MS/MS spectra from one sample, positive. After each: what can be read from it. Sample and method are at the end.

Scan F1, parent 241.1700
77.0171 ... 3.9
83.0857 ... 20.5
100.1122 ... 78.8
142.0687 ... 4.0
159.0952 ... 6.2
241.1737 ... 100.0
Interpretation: Candidate ion formulas, none certain: C16H21N2+ (67% of fragment height). Top candidate: [M+H]+ of C16H20N2. Assuming C16H21N2+: fragment formulas: 100.1122 C6H14N+, 83.0857 C6H11+. Eluted at 582 s.

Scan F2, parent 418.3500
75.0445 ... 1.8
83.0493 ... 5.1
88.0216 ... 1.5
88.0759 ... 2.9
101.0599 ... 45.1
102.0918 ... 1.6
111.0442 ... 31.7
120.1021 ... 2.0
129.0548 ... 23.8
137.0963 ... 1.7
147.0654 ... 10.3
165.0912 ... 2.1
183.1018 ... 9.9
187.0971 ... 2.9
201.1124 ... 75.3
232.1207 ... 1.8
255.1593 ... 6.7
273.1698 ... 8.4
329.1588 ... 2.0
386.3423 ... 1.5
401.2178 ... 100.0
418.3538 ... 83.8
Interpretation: By mass alone: 147.0654 C6H11O4+, 129.0548 C6H9O3+, 111.0442 C6H7O2+, 101.0599 C5H9O2+, 83.0493 C5H7O+. Eluted at 596 s.

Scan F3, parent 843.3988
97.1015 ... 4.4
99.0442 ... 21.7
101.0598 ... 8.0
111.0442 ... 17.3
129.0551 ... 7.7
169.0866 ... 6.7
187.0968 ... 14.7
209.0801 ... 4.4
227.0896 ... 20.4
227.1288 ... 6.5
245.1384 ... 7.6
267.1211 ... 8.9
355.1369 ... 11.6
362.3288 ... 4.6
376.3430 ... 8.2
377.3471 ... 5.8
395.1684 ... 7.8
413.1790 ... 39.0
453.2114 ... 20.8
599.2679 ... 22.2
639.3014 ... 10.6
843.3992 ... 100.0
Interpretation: Ion formula probably C39H64NaO18+. Eluted at 587 s.
Assigned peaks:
  843.3992 = C39H64NaO18+ (precursor)
  599.2679 = C27H44NaO13+
  413.1790 = C18H30NaO9+
  395.1684 = C18H28NaO8+
  355.1369 = C15H24NaO8+
  267.1211 = C12H20NaO5+
  245.1384 = C12H21O5+
  227.1288 = C12H19O4+
  227.0896 = C9H16NaO5+
  187.0968 = C9H15O4+
  169.0866 = C9H13O3+
  129.0551 = C6H9O3+
  111.0442 = C6H7O2+
  101.0598 = C5H9O2+
  99.0442 = C5H7O2+
  97.1015 = C7H13+

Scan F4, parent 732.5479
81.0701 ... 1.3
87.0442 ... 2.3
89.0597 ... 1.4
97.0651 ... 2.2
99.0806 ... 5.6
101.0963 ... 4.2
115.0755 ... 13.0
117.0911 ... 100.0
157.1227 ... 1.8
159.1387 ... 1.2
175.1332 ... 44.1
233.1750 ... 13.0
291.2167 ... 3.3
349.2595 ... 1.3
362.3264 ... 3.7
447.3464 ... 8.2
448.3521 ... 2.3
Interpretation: Likely PPG (12), CC(O)COC(C)COC(C)COC(C)COC(C)COC(C)COC(C)COC(C)COC(C)COC(C)COC(C)COC(C)CO (C36H74O13, [M+NH4]+). Eluted at 590 s.
Possible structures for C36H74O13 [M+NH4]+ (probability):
  PPG (12), CC(O)COC(C)COC(C)COC(C)COC(C)COC(C)COC(C)COC(C)COC(C)COC(C)COC(C)COC(C)CO: 89%
  something else: 11%
Assigned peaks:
  233.1750 = C12H25O4+
  175.1332 = C9H19O3+
  117.0911 = C6H13O2+
  115.0755 = C6H11O2+
  101.0963 = C6H13O+
  99.0806 = C6H11O+

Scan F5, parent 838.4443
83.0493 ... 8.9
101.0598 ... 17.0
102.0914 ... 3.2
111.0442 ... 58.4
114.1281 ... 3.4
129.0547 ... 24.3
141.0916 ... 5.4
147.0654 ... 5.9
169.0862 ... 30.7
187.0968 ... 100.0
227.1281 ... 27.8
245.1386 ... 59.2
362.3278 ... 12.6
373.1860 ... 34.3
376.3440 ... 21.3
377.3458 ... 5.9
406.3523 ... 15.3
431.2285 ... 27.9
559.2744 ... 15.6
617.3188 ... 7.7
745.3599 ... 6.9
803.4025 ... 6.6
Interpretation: Ion formula probably C39H68NO18+. Eluted at 589 s.
Assigned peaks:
  617.3188 = C30H49O13+
  559.2744 = C27H43O12+
  431.2285 = C21H35O9+
  406.3523 = C22H48NO5+
  376.3440 = C21H46NO4+
  373.1860 = C18H29O8+
  362.3278 = C20H44NO4+
  245.1386 = C12H21O5+
  227.1281 = C12H19O4+
  187.0968 = C9H15O4+
  169.0862 = C9H13O3+
  147.0654 = C6H11O4+
  141.0916 = C8H13O2+
  129.0547 = C6H9O3+
  111.0442 = C6H7O2+
  101.0598 = C5H9O2+
  83.0493 = C5H7O+

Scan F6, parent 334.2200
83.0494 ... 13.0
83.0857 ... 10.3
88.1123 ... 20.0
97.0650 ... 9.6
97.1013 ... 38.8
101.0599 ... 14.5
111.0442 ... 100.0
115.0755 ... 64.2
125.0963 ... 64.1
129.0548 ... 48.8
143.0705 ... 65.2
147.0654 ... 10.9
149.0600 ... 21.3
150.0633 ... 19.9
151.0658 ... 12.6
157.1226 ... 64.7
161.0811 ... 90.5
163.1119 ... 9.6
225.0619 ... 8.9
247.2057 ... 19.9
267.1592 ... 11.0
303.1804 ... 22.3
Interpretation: By mass alone: 163.1119 C11H15O+, 129.0548 C6H9O3+, 125.0963 C8H13O+, 115.0755 C6H11O2+, 111.0442 C6H7O2+, 101.0599 C5H9O2+, 97.1013 C7H13+, 97.0650 C6H9O+, 88.1123 C5H14N+, 83.0857 C6H11+, 83.0494 C5H7O+. Eluted at 595 s.

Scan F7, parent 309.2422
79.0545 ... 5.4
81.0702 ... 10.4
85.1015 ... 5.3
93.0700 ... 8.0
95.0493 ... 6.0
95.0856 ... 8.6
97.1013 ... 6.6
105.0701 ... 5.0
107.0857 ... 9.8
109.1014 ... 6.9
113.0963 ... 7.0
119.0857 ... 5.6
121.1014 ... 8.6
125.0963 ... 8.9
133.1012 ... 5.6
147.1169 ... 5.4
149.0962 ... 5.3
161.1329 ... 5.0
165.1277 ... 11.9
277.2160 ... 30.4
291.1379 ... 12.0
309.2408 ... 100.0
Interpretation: Losses from the precursor: CH4O to 277.2160. By mass alone: 165.1277 C11H17O+, 161.1329 C12H17+, 149.0962 C10H13O+, 147.1169 C11H15+, 133.1012 C10H13+, 125.0963 C8H13O+, 121.1014 C9H13+, 119.0857 C9H11+, 113.0963 C7H13O+, 109.1014 C8H13+, 107.0857 C8H11+, 105.0701 C8H9+, 97.1013 C7H13+, 95.0856 C7H11+, 95.0493 C6H7O+, 93.0700 C7H9+, 85.1015 C6H13+, 81.0702 C6H9+, 79.0545 C6H7+. Eluted at 576 s.

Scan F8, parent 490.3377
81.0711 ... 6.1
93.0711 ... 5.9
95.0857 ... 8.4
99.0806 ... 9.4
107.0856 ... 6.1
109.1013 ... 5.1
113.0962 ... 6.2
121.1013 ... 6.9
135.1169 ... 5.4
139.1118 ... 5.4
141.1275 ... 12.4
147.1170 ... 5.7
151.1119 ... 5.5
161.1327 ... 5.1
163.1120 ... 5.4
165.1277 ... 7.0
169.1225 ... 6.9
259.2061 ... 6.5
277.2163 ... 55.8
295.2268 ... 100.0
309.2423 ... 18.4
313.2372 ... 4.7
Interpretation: By mass alone: 169.1225 C10H17O2+, 165.1277 C11H17O+, 163.1120 C11H15O+, 161.1327 C12H17+, 151.1119 C10H15O+, 147.1170 C11H15+, 141.1275 C9H17O+, 139.1118 C9H15O+, 135.1169 C10H15+, 121.1013 C9H13+, 113.0962 C7H13O+, 109.1013 C8H13+, 107.0856 C8H11+, 99.0806 C6H11O+, 95.0857 C7H11+. Eluted at 599 s.

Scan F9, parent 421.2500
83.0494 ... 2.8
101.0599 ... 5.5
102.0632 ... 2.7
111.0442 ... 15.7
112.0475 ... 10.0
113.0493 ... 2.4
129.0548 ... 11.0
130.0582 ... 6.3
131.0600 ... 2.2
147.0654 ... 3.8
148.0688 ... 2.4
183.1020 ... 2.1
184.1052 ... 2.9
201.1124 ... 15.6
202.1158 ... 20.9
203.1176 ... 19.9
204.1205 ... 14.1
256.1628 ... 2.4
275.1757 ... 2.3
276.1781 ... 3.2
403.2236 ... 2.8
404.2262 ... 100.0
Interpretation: Probably not a sample metabolite as such: magnesium adduct ion, MgC18H39NO8+. Eluted at 584 s.

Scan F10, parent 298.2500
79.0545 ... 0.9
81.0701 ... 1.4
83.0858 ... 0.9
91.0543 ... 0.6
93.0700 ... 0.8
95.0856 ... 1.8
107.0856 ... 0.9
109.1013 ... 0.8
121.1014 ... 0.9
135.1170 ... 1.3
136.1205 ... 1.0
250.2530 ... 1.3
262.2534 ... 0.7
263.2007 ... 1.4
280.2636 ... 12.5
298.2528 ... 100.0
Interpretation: By mass alone: 135.1170 C10H15+, 121.1014 C9H13+, 109.1013 C8H13+, 107.0856 C8H11+, 95.0856 C7H11+, 93.0700 C7H9+, 83.0858 C6H11+, 81.0701 C6H9+, 79.0545 C6H7+. Eluted at 580 s.

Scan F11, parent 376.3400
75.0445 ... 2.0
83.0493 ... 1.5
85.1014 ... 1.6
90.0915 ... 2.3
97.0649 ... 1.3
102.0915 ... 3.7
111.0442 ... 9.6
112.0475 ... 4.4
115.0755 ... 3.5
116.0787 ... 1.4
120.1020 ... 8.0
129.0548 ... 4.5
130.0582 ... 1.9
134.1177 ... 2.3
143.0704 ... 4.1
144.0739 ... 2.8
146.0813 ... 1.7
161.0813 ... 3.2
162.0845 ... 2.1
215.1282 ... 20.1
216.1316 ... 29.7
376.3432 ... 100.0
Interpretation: By mass alone: 161.0813 C7H13O4+, 146.0813 C6H12NO3+, 143.0704 C7H11O3+, 134.1177 C6H16NO2+, 129.0548 C6H9O3+, 120.1020 C5H14NO2+, 115.0755 C6H11O2+, 111.0442 C6H7O2+, 102.0915 C5H12NO+, 90.0915 C4H12NO+, 85.1014 C6H13+, 83.0493 C5H7O+, 75.0445 C3H7O2+. Eluted at 576 s.

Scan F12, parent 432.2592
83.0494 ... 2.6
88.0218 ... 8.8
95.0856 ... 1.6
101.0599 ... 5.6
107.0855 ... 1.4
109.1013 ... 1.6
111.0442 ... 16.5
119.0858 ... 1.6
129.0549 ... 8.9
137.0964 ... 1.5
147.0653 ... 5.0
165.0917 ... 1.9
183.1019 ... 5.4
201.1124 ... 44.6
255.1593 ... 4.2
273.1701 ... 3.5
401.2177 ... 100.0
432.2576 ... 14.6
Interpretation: Ion formula probably C21H38NO8+. Eluted at 584 s.
Assigned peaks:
  432.2576 = C21H38NO8+ (precursor)
  401.2177 = C20H33O8+
  255.1593 = C14H23O4+
  201.1124 = C10H17O4+
  183.1019 = C10H15O3+
  147.0653 = C6H11O4+
  129.0549 = C6H9O3+
  111.0442 = C6H7O2+
  101.0599 = C5H9O2+

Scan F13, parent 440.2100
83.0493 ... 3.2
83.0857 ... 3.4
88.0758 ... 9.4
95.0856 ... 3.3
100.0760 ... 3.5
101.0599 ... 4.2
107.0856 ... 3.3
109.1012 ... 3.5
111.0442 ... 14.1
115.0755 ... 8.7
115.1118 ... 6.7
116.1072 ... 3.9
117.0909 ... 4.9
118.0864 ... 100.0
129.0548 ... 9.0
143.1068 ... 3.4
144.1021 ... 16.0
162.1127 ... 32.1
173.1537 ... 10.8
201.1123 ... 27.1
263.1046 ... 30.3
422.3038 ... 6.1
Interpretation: By mass alone: 173.1537 C10H21O2+, 162.1127 C7H16NO3+, 144.1021 C7H14NO2+, 129.0548 C6H9O3+, 118.0864 C5H12NO2+, 115.1118 C7H15O+, 115.0755 C6H11O2+, 111.0442 C6H7O2+, 88.0758 C4H10NO+. Eluted at 600 s.

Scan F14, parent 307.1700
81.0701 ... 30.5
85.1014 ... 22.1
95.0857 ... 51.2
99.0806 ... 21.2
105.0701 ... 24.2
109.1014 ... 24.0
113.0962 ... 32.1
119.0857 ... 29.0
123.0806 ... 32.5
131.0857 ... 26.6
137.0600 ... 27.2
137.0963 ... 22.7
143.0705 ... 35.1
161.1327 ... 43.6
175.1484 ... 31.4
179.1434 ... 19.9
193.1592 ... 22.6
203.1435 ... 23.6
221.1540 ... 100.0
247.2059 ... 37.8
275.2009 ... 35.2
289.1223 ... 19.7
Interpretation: Candidate ion formulas, none certain: C21H23O2+ (84% of fragment height). Assuming C21H23O2+: fragments: 203.1435 C14H19O+, 175.1484 C13H19+, 161.1327 C12H17+, 137.0963 C9H13O+, 137.0600 C8H9O2+, 131.0857 C10H11+, 123.0806 C8H11O+, 119.0857 C9H11+, 113.0962 C7H13O+, 109.1014 C8H13+, 105.0701 C8H9+, 99.0806 C6H11O+, 95.0857 C7H11+, 85.1014 C6H13+, 81.0701 C6H9+. Eluted at 592 s.

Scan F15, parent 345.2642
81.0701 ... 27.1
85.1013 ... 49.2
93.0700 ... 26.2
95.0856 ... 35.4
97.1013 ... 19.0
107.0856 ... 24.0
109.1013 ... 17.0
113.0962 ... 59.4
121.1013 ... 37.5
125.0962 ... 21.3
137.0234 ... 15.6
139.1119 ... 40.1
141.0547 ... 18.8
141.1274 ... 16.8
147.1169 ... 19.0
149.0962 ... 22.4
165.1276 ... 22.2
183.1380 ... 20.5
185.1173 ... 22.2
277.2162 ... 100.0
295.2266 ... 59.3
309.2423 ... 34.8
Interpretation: Tentatively the lipid FA 18:1;O3 methyl ester (C19H36O5, [M+H]+). Eluted at 578 s.
Assigned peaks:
  309.2423 = C19H33O3+
  295.2266 = C18H31O3+
  277.2162 = C18H29O2+
  185.1173 = C10H17O3+
  183.1380 = C11H19O2+
  165.1276 = C11H17O+
  149.0962 = C10H13O+
  147.1169 = C11H15+
  141.1274 = C9H17O+
  141.0547 = C7H9O3+
  139.1119 = C9H15O+
  125.0962 = C8H13O+
  121.1013 = C9H13+
  113.0962 = C7H13O+
  109.1013 = C8H13+
  107.0856 = C8H11+
  97.1013 = C7H13+
  95.0856 = C7H11+
  93.0700 = C7H9+
  85.1013 = C6H13+
  81.0701 = C6H9+

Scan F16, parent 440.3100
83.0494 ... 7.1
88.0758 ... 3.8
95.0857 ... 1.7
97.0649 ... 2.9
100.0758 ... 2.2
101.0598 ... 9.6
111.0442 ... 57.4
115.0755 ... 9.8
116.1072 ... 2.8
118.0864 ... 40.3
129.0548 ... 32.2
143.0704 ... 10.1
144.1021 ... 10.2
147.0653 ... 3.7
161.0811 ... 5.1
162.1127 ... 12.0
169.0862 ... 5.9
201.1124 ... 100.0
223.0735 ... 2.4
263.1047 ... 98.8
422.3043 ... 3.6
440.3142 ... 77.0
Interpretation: By mass alone: 162.1127 C7H16NO3+, 161.0811 C7H13O4+, 144.1021 C7H14NO2+, 143.0704 C7H11O3+, 129.0548 C6H9O3+, 118.0864 C5H12NO2+, 115.0755 C6H11O2+, 111.0442 C6H7O2+, 101.0598 C5H9O2+, 83.0494 C5H7O+. Eluted at 598 s.

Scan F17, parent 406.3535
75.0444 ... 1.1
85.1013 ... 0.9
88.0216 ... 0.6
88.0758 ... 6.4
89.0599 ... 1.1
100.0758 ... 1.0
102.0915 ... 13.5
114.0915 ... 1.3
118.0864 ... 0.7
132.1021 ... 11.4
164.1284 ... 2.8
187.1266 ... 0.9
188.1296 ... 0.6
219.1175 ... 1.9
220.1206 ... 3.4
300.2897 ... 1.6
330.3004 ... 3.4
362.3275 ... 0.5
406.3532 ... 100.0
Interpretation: C22H48NO5+; most likely C22H48NO5 as [M]+. No structure assigned. Eluted at 596 s.
Assigned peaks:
  406.3532 = C22H48NO5+ (precursor)
  362.3275 = C20H44NO4+
  330.3004 = C19H40NO3+
  300.2897 = C18H38NO2+
  164.1284 = C7H18NO3+
  132.1021 = C6H14NO2+
  118.0864 = C5H12NO2+
  114.0915 = C6H12NO+
  102.0915 = C5H12NO+
  100.0758 = C5H10NO+
  88.0758 = C4H10NO+
  85.1013 = C6H13+
  75.0444 = C3H7O2+

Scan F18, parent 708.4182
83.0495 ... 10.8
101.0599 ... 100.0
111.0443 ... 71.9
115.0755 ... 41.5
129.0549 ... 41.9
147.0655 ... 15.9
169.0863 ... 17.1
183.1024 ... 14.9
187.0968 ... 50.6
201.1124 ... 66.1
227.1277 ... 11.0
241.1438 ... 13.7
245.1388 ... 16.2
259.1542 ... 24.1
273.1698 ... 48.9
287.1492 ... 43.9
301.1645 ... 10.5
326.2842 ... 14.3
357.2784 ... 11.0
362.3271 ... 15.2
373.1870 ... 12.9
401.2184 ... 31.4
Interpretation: C34H62NO14+; most likely C34H58O14 as [M+NH4]+. No structure assigned. This scan alone may not settle the call. Eluted at 594 s.
Assigned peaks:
  401.2184 = C20H33O8+
  373.1870 = C18H29O8+
  362.3271 = C20H44NO4+
  357.2784 = C24H37O2+
  326.2842 = C23H36N+
  301.1645 = C15H25O6+
  287.1492 = C14H23O6+
  273.1698 = C14H25O5+
  259.1542 = C13H23O5+
  245.1388 = C12H21O5+
  241.1438 = C13H21O4+
  227.1277 = C12H19O4+
  201.1124 = C10H17O4+
  187.0968 = C9H15O4+
  183.1024 = C10H15O3+
  169.0863 = C9H13O3+
  147.0655 = C6H11O4+
  129.0549 = C6H9O3+
  115.0755 = C6H11O2+
  111.0443 = C6H7O2+
  101.0599 = C5H9O2+
  83.0495 = C5H7O+

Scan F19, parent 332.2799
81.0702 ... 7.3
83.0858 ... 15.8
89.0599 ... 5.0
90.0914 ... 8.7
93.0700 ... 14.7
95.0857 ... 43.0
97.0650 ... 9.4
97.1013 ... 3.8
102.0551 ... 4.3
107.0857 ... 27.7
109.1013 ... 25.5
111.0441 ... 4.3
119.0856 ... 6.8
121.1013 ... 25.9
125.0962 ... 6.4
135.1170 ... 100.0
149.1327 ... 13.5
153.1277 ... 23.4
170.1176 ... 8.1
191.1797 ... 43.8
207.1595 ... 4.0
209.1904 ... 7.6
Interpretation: C18H38NO4+; most likely C18H34O4 as [M+NH4]+. No structure assigned. Eluted at 581 s.
Possible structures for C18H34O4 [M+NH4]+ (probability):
  CC(C)CC(C)(C#CC(C)(CC(C)C)OCCO)OCCO: 29%
  something else: 71%
Assigned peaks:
  170.1176 = C9H16NO2+
  153.1277 = C10H17O+
  149.1327 = C11H17+
  135.1170 = C10H15+
  125.0962 = C8H13O+
  121.1013 = C9H13+
  119.0856 = C9H11+
  111.0441 = C6H7O2+
  109.1013 = C8H13+
  107.0857 = C8H11+
  97.0650 = C6H9O+
  95.0857 = C7H11+
  93.0700 = C7H9+
  83.0858 = C6H11+
  81.0702 = C6H9+

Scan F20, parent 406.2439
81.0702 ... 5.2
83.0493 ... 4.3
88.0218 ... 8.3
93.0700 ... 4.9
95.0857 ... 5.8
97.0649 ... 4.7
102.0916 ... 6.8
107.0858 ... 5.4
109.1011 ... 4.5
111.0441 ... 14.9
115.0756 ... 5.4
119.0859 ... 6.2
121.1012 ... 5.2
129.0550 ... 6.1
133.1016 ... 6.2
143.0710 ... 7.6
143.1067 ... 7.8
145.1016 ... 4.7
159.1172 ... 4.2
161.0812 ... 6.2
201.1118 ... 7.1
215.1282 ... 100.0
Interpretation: Ion formula probably C19H36NO8+. Eluted at 575 s.
Assigned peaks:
  215.1282 = C11H19O4+
  201.1118 = C10H17O4+
  161.0812 = C7H13O4+
  159.1172 = C12H15+
  145.1016 = C11H13+
  143.1067 = C8H15O2+
  143.0710 = C7H11O3+
  133.1016 = C10H13+
  129.0550 = C6H9O3+
  121.1012 = C9H13+
  119.0859 = C9H11+
  115.0756 = C6H11O2+
  111.0441 = C6H7O2+
  109.1011 = C8H13+
  107.0858 = C8H11+
  102.0916 = C5H12NO+
  97.0649 = C6H9O+
  95.0857 = C7H11+
  93.0700 = C7H9+
  83.0493 = C5H7O+
  81.0702 = C6H9+

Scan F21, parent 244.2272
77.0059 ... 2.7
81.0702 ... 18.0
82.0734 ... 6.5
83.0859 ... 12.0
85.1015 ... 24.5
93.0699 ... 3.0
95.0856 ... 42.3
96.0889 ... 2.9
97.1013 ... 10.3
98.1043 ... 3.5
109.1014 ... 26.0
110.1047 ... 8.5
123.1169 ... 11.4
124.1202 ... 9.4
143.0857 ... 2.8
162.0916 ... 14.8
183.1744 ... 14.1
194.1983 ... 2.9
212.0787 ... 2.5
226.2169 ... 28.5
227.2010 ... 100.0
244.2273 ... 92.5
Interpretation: Tentatively N-lauroylethanolamine, CCCCCCCCCCCC(=O)NCCO or a related isomer (C14H29NO2, [M+H]+). Likely class: Organonitrogen compounds. Eluted at 589 s.
Possible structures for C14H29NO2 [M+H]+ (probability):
  N-lauroylethanolamine, CCCCCCCCCCCC(=O)NCCO: 51%
  N-(3-hydroxypropyl)undecanamide, CCCCCCCCCCC(=O)NCCCO: 11%
  2-aminoethyl dodecanoate, CCCCCCCCCCCC(=O)OCCN: 5%
  something else: 33%
Assigned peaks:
  244.2273 = C14H30NO2+ (precursor)
  227.2010 = C14H27O2+
  226.2169 = C14H28NO+
  183.1744 = C12H23O+
  123.1169 = C9H15+
  109.1014 = C8H13+
  97.1013 = C7H13+
  95.0856 = C7H11+
  85.1015 = C6H13+
  83.0859 = C6H11+
  81.0702 = C6H9+

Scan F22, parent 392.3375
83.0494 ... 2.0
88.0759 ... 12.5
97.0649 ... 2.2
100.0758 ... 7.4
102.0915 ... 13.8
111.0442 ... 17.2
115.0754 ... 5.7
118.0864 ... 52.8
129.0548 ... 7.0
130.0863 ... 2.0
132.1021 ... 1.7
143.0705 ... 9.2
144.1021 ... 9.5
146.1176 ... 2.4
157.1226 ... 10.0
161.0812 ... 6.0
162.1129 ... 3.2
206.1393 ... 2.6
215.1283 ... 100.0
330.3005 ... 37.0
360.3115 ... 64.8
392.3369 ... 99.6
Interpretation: Ion formula probably C21H46NO5+. Eluted at 587 s.
Assigned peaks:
  392.3369 = C21H46NO5+ (precursor)
  360.3115 = C20H42NO4+
  330.3005 = C19H40NO3+
  215.1283 = C11H19O4+
  161.0812 = C7H13O4+
  157.1226 = C9H17O2+
  144.1021 = C7H14NO2+
  143.0705 = C7H11O3+
  129.0548 = C6H9O3+
  118.0864 = C5H12NO2+
  115.0754 = C6H11O2+
  111.0442 = C6H7O2+
  102.0915 = C5H12NO+
  100.0758 = C5H10NO+
  88.0759 = C4H10NO+

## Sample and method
Source given for the study: environmental samples
Acquired on: Q Exactive
Run details: setting: coral reef, Moorea; material: reef seawater dissolved organic matter (PPL extract); extract: solid-phase extraction (PPL)
Project: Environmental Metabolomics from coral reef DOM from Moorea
Keywords: DOM, Coral Reef, Moorea, Diossolved Organic Matter, Environmental Metabolomics
